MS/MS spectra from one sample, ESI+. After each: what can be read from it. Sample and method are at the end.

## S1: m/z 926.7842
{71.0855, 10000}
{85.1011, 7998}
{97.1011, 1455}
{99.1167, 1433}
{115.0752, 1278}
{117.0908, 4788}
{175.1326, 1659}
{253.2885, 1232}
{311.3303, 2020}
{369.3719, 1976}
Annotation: Low-mass fragments fit 117.0908 C6H13O2+, 115.0752 C6H11O2+, 99.1167 C7H15+, 97.1011 C7H13+, 85.1011 C6H13+, 71.0855 C5H11+. RT 10.9 min.

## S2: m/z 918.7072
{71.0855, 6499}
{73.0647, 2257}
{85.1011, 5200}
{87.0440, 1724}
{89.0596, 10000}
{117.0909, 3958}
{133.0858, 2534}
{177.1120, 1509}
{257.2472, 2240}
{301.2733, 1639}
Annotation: Low-mass fragments fit 133.0858 C6H13O3+, 117.0909 C6H13O2+, 89.0596 C4H9O2+, 87.0440 C4H7O2+, 85.1011 C6H13+, 73.0647 C4H9O+, 71.0855 C5H11+. RT 8.9 min.

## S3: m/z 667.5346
{57.0701, 8936} C4H9+
{59.0494, 2491} C3H7O+
{71.0855, 10000} C5H11+
{85.1011, 7334} C6H13+
{89.0596, 5381}
{97.1011, 1655} C7H13+
{99.1168, 1552} C7H15+
{111.1168, 1159} C8H15+
{117.0909, 1973} C6H13O2+
{311.2940, 3535} C20H39O2+
Annotation: Tentatively CCCCCCCCCCCCCCCCCCOCCOCCOCCOCCOCCOCCOCCOCCOCCO or a related isomer (C36H74O10, [M+H]+). Likely class: Organooxygen compounds. RT 9.0 min.
Ranked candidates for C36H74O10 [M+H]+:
CCCCCCCCCCCCCCCCCCOCCOCCOCCOCCOCCOCCOCCOCCOCCO (0.51)
not listed (0.49)

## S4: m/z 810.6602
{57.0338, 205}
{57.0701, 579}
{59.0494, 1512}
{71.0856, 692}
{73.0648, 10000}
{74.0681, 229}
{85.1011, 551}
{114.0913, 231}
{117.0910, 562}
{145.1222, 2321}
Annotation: Low-mass fragments fit 145.1222 C8H17O2+, 117.0910 C6H13O2+, 85.1011 C6H13+, 73.0648 C4H9O+, 71.0856 C5H11+, 59.0494 C3H7O+, 57.0701 C4H9+. RT 9.7 min.

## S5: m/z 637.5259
{57.0702, 8472} C4H9+
{59.0494, 3391} C3H7O+
{71.0856, 10000} C5H11+
{83.0855, 1730} C6H11+
{85.1011, 6738} C6H13+
{89.0596, 4031}
{97.1012, 2480} C7H13+
{117.0910, 1801} C6H13O2+
{283.2630, 2708} C18H35O2+
{311.2940, 2479} C20H39O2+
Annotation: Tentative composition C35H73O9+. This ion alone may not settle the call. RT 9.4 min.

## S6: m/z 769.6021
{57.0701, 6763} C4H9+
{59.0493, 1748} C3H7O+
{71.0855, 7104} C5H11+
{73.0647, 2092} C4H9O+
{85.1011, 4548} C6H13+
{87.0440, 2230} C4H7O2+
{89.0596, 10000}
{97.1011, 1217} C7H13+
{117.0908, 2407} C6H13O2+
{133.0858, 1532}
Annotation: Tentative composition C41H85O12+. RT 9.2 min.

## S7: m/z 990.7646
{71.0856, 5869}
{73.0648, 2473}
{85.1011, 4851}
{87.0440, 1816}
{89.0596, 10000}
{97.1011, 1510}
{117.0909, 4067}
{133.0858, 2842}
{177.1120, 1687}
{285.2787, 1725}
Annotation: Low-mass fragments fit 133.0858 C6H13O3+, 117.0909 C6H13O2+, 97.1011 C7H13+, 89.0596 C4H9O2+, 87.0440 C4H7O2+, 85.1011 C6H13+, 73.0648 C4H9O+, 71.0856 C5H11+. RT 9.4 min.

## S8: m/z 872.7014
{71.0855, 5190} C5H11+
{73.0648, 861} C4H9O+
{85.1011, 3960} C6H13+
{87.0439, 926} C4H7O2+
{89.0596, 10000}
{97.1011, 1215} C7H13+
{117.0910, 1481} C6H13O2+
{131.1066, 1921} C7H15O2+
{177.1117, 1144}
{285.2783, 2581} C18H37O2+
Annotation: C46H98NO13+; most likely C46H94O13 as [M+NH4]+. No structure assigned. RT 9.9 min.
Ranked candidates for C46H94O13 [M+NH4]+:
CCCCCCCCCCCCCCCCOCCOCCOCCOCCOCCOCCOCCOCCOCCOCCOCCOCCOCCCCCC (0.08)
CCCCCCCCCCCCCCCCOCC(C)OCC(C)OCC(C)OCC(C)OCC(C)OCC(C)OCCOCCOCCOCCOCCOCCO (in silico) (0.04)
not listed (0.88)

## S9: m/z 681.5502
{57.0702, 4824} C4H9+
{59.0494, 1786} C3H7O+
{71.0856, 5366} C5H11+
{73.0648, 1107} C4H9O+
{85.1011, 3582} C6H13+
{87.0440, 1428} C4H7O2+
{89.0596, 10000}
{117.0910, 885} C6H13O2+
{130.0862, 1028}
{131.1066, 1516} C7H15O2+
Annotation: Tentative composition C37H77O10+. This ion alone may not settle the call. RT 9.3 min.

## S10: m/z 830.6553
{59.0494, 2896} C3H7O+
{71.0855, 9302} C5H11+
{73.0647, 1970} C4H9O+
{85.1011, 7295} C6H13+
{89.0596, 10000} C4H9O2+
{97.1011, 1698} C7H13+
{117.0909, 4351} C6H13O2+
{133.0858, 2305} C6H13O3+
{257.2472, 2030} C16H33O2+
{301.2733, 3396} C18H37O3+
Annotation: Tentative composition C43H92NO13+. RT 9.0 min.

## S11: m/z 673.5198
{57.0702, 167} C4H9+
{59.0494, 1050} C3H7O+
{71.0856, 135} C5H11+
{89.0597, 234}
{117.0909, 390} C6H13O2+
{129.0912, 116} C7H13O2+
{133.0859, 100}
{175.1327, 138} C9H19O3+
{417.2246, 183}
{673.5222, 10000} C36H74NaO9+ (precursor)
Annotation: C36H74NaO9+; most likely C36H74O9 as [M+Na]+. No structure assigned. This ion alone may not settle the call. RT 9.6 min.

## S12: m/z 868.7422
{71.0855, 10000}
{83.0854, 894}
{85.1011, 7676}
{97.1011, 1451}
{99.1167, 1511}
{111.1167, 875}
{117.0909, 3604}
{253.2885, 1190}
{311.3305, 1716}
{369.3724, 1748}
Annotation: Low-mass fragments fit 117.0909 C6H13O2+, 111.1167 C8H15+, 99.1167 C7H15+, 97.1011 C7H13+, 85.1011 C6H13+, 83.0854 C6H11+, 71.0855 C5H11+. RT 10.4 min.

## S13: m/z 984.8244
{71.0856, 10000} C5H11+
{83.0855, 1273} C6H11+
{85.1011, 8682} C6H13+
{97.1011, 1620} C7H13+
{99.1167, 1310} C7H15+
{117.0909, 3916} C6H13O2+
{175.1327, 1525} C9H19O3+
{253.2887, 1455} C18H37+
{311.3300, 2095} C21H43O+
{369.3724, 2263} C24H49O2+
Annotation: C54H114NO13+; most likely C54H110O13 as [M+NH4]+. No structure assigned. RT 11.5 min.
Ranked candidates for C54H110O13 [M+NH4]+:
CCCCCCCCCCCCCCCCCCOCC(C)OCC(C)OCC(C)OCC(C)OCC(C)OCC(C)OCC(C)OCC(C)OCC(C)OCC(C)OCC(C)OCC(C)O (in silico) (0.16)
not listed (0.84)

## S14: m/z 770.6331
{57.0701, 8691} C4H9+
{59.0494, 4548} C3H7O+
{71.0855, 10000} C5H11+
{83.0854, 2008} C6H11+
{85.1011, 7305} C6H13+
{89.0596, 5166}
{97.1011, 2625} C7H13+
{117.0908, 3103} C6H13O2+
{175.1326, 2262} C9H19O3+
{329.3045, 4404} C20H41O3+
Annotation: C41H88NO11+; most likely C41H84O11 as [M+NH4]+. No structure assigned. RT 9.7 min.
Ranked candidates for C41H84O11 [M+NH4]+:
CCCCCCCCCCCCCCCOCC(C)OCC(C)OCC(C)OCC(C)OCC(C)OCC(C)OCCOCCOCCOCCO (0.08)
CCCCCCCCCCCCCCOCC(C)OCC(C)OCC(C)OCC(C)OCC(C)OCC(C)OCC(C)OCCOCCOCCO (in silico) (0.03)
not listed (0.89)

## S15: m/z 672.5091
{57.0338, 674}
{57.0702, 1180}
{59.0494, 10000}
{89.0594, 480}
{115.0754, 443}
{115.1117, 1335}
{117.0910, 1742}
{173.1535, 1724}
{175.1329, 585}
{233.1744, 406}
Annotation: Low-mass fragments fit 173.1535 C10H21O2+, 117.0910 C6H13O2+, 115.1117 C7H15O+, 59.0494 C3H7O+, 57.0702 C4H9+, 57.0338 C3H5O+. RT 10.1 min.

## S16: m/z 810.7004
{57.0701, 8267} C4H9+
{59.0494, 6060} C3H7O+
{71.0855, 10000} C5H11+
{85.1011, 7822} C6H13+
{97.1011, 1407} C7H13+
{99.1168, 1436} C7H15+
{117.0909, 2893} C6H13O2+
{253.2889, 978} C18H37+
{311.3306, 1466} C21H43O+
{369.3719, 1465} C24H49O2+
Annotation: C45H96NO10+; most likely C45H92O10 as [M+NH4]+. No structure assigned. RT 9.6 min.
Ranked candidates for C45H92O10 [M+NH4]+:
CCCCCCCCCCCCCCCCCCOCC(C)OCC(C)OCC(C)OCC(C)OCC(C)OCC(C)OCC(C)OCC(C)OCC(C)O (in silico) (0.13)
CCCCCCCCCCCCCCCCCCOC(C)COC(C)COC(C)COC(C)COC(C)COC(C)COC(C)COC(C)COC(C)CO (0.07)
not listed (0.80)

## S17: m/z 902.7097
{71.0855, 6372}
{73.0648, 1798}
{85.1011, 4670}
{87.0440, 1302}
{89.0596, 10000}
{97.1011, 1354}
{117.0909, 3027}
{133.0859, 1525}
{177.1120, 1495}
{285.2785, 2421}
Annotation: Low-mass fragments fit 133.0859 C6H13O3+, 117.0909 C6H13O2+, 97.1011 C7H13+, 89.0596 C4H9O2+, 87.0440 C4H7O2+, 85.1011 C6H13+, 73.0648 C4H9O+, 71.0855 C5H11+. RT 9.5 min.

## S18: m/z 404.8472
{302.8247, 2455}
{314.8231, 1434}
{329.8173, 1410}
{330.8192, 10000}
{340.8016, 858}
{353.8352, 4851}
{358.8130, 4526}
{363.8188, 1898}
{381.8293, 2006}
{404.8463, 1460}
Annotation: Reads as inorganic or metal-containing ion. RT 12.1 min.

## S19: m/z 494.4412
{57.0701, 4651} C4H9+
{59.0494, 1965} C3H7O+
{71.0855, 4985} C5H11+
{85.1011, 3459} C6H13+
{87.0440, 927} C4H7O2+
{89.0596, 10000}
{130.0862, 820}
{131.1066, 2421} C7H15O2+
{285.2785, 2067}
{343.3203, 1359}
Annotation: Tentatively CCCCCCCCCCCCCCCCCOCCOCCOCCOCCOCCO or a related isomer (C27H56O6, [M+NH4]+). Likely class: Organooxygen compounds. RT 9.0 min.
Ranked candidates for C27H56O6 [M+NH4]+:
CCCCCCCCCCCCCCCCCOCCOCCOCCOCCOCCO (0.08)
CCCCCCCCCCCCCCOCC(C)OCC(C)OCC(C)OCCOCCO (0.03)
not listed (0.89)

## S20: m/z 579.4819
{57.0701, 9492} C4H9+
{59.0494, 3630} C3H7O+
{69.0699, 1915} C5H9+
{71.0855, 10000} C5H11+
{83.0854, 1642} C6H11+
{85.1011, 7241} C6H13+
{87.0804, 1924} C5H11O+
{89.0596, 3462}
{97.1011, 2257} C7H13+
{103.0753, 1774} C5H11O2+
Annotation: Tentative composition C32H67O8+. RT 9.2 min.
Ranked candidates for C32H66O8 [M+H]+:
CCCCCCCCCCCCCCCCCCOCCOCCOCCOCCOCCOCCOCCO (0.09)
CCCCCCCCCCCCCCOCC(C)OCC(C)OCC(C)OCC(C)OCCOCCOCCO (0.06)
not listed (0.85)

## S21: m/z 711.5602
{57.0701, 5020} C4H9+
{59.0494, 1503} C3H7O+
{71.0855, 5078} C5H11+
{73.0648, 1166} C4H9O+
{85.1011, 3682} C6H13+
{89.0596, 10000}
{130.0862, 900}
{131.1066, 1487} C7H15O2+
{257.2473, 1597} C16H33O2+
{311.2943, 1114} C20H39O2+
Annotation: Tentative composition C38H79O11+. RT 8.9 min.

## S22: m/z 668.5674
{57.0701, 3376} C4H9+
{59.0494, 2220} C3H7O+
{71.0855, 4109} C5H11+
{85.1011, 2690} C6H13+
{87.0440, 1023} C4H7O2+
{89.0596, 10000}
{131.1066, 2372} C7H15O2+
{285.2786, 2318} C18H37O2+
{311.2938, 945} C20H39O2+
{343.3201, 1846} C21H43O3+
Annotation: Tentatively CCCCCCCCCCCCCCCOCC(C)OCC(C)OCC(C)OCC(C)OCC(C)OCCOCCOCCO or a related isomer (C36H74O9, [M+NH4]+). RT 9.6 min.
Ranked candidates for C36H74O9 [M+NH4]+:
CCCCCCCCCCCCCCOCC(C)OCC(C)OCC(C)OCC(C)OCC(C)OCC(C)OCCOCCO (0.17)
CCCCCCCCCCCCCCCOCC(C)OCC(C)OCC(C)OCC(C)OCC(C)OCCOCCOCCO (0.08)
CCCCCCCCCCCCCCCCOCC(C)OCC(C)OCC(C)OCC(C)OCCOCCOCCOCCO (in silico) (0.03)
not listed (0.72)

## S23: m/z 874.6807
{71.0855, 6323} C5H11+
{73.0647, 1991} C4H9O+
{85.1011, 4897} C6H13+
{87.0440, 1277} C4H7O2+
{89.0596, 10000} C4H9O2+
{117.0909, 2932} C6H13O2+
{133.0858, 1741} C6H13O3+
{177.1119, 1561} C8H17O4+
{257.2472, 2905} C16H33O2+
{301.2733, 1350} C18H37O3+
Annotation: C45H96NO14+; most likely C45H92O14 as [M+NH4]+. No structure assigned. RT 8.9 min.

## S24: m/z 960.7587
{71.0855, 6763} C5H11+
{73.0647, 1813} C4H9O+
{85.1011, 4868} C6H13+
{87.0439, 1375} C4H7O2+
{89.0596, 10000} C4H9O2+
{97.1011, 1526} C7H13+
{117.0908, 2646} C6H13O2+
{133.0858, 1455} C6H13O3+
{177.1119, 1383} C8H17O4+
{285.2783, 2332} C18H37O2+
Annotation: C50H106NO15+; most likely C50H102O15 as [M+NH4]+. No structure assigned. RT 9.7 min.
Ranked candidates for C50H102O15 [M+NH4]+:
CCCCCCCCCCCCCCCCCCCCCCOCCOCCOCCOCCOCCOCCOCCOCCOCCOCCOCCOCCOCCOCCO (in silico) (0.15)
not listed (0.85)

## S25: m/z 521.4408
{57.0701, 9746} C4H9+
{59.0494, 4402} C3H7O+
{69.0699, 1826} C5H9+
{71.0855, 10000} C5H11+
{85.1011, 7217} C6H13+
{87.0804, 2004} C5H11O+
{89.0596, 2803}
{97.1012, 1909} C7H13+
{103.0753, 2268} C5H11O2+
{271.2627, 1366} C17H35O2+
Annotation: C29H61O7+; most likely C29H60O7 as [M+H]+. No structure assigned. RT 8.9 min.
Ranked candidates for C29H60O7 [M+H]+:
CCCCCCCCCCCCCOCC(C)OCC(C)OCC(C)OCC(C)OCCOCCO (0.09)
CCCCCCCCCCCCCCOCC(C)OCC(C)OCC(C)OCCOCCOCCO (0.06)
CCCCCCCCCCCCCCCOCC(C)OCC(C)OCCOCCOCCOCCO (0.05)
not listed (0.80)

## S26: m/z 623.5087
{57.0701, 4609} C4H9+
{59.0494, 1774} C3H7O+
{71.0855, 4585} C5H11+
{73.0648, 851} C4H9O+
{85.1011, 3181} C6H13+
{87.0440, 969} C4H7O2+
{89.0596, 10000}
{130.0862, 956}
{131.1066, 1927} C7H15O2+
{257.2473, 909} C16H33O2+
Annotation: C34H71O9+; most likely C34H70O9 as [M+H]+. No structure assigned. Likely class: Organooxygen compounds. RT 9.0 min.
Ranked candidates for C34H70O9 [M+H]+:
CCCCCCCCCCCCCCCCCCOCCOCCOCCOCCOCCOCCOCCOCCO (0.30)
CCCCCCCCCCCCCCCCOCC(C)OCC(C)OCCOCCOCCOCCOCCOCCO (0.05)
not listed (0.65)

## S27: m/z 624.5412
{57.0701, 9648} C4H9+
{59.0494, 9839} C3H7O+
{69.0699, 2710} C5H9+
{71.0855, 10000} C5H11+
{85.1011, 7173} C6H13+
{87.0804, 3516} C5H11O+
{97.1011, 3145} C7H13+
{103.0752, 3774} C5H11O2+
{299.2940, 5127} C19H39O2+
{357.3359, 3237}
Annotation: Tentative composition C34H74NO8+. RT 9.7 min.
Ranked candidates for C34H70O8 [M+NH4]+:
CCCCCCCCCCCCCCCOCC(C)OCC(C)OCC(C)OCC(C)OCC(C)OCCOCCO (0.06)
CCCCCCCCCCCCCOCC(C)OCC(C)OCC(C)OCC(C)OCC(C)OCC(C)OCC(C)O (in silico) (0.06)
CCCCCCCCCCCCCCCCOCC(C)OCC(C)OCC(C)OCC(C)OCCOCCOCCO (in silico) (0.05)
not listed (0.83)

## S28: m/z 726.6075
{57.0701, 3809} C4H9+
{59.0494, 2489} C3H7O+
{71.0855, 4446} C5H11+
{85.1011, 2917} C6H13+
{87.0440, 1060} C4H7O2+
{89.0596, 10000}
{117.0910, 964} C6H13O2+
{131.1066, 2482} C7H15O2+
{285.2785, 2251} C18H37O2+
{343.3202, 1735} C21H43O3+
Annotation: C39H84NO10+; most likely C39H80O10 as [M+NH4]+. No structure assigned. Likely class: Organooxygen compounds. RT 9.8 min.
Ranked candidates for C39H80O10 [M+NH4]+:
CCCCCCCCCCCCOCC(C)OCC(C)OCC(C)OCC(C)OCC(C)OCC(C)OCC(C)OCC(C)OCC(C)O (in silico) (0.13)
CCCCCCCCCCCCOC(C)COC(C)COC(C)COC(C)COC(C)COC(C)COC(C)COC(C)COC(C)CO (0.10)
not listed (0.77)

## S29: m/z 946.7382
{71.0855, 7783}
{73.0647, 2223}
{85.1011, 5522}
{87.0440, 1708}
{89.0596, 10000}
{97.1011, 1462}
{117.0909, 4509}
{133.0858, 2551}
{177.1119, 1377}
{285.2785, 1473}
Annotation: Low-mass fragments fit 133.0858 C6H13O3+, 117.0909 C6H13O2+, 97.1011 C7H13+, 89.0596 C4H9O2+, 87.0440 C4H7O2+, 85.1011 C6H13+, 73.0647 C4H9O+, 71.0855 C5H11+. RT 9.4 min.

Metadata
Source given for the study: built environment
Acquired on: Q Exactive
Preparation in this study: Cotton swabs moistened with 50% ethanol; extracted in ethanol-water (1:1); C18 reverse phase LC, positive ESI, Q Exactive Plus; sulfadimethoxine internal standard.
Sample metadata: surface location: fridge handle; setting: office building; material: metal surface swab; method: C18 positive ESI Q Exactive Plus; extract: 50% ethanol
Study: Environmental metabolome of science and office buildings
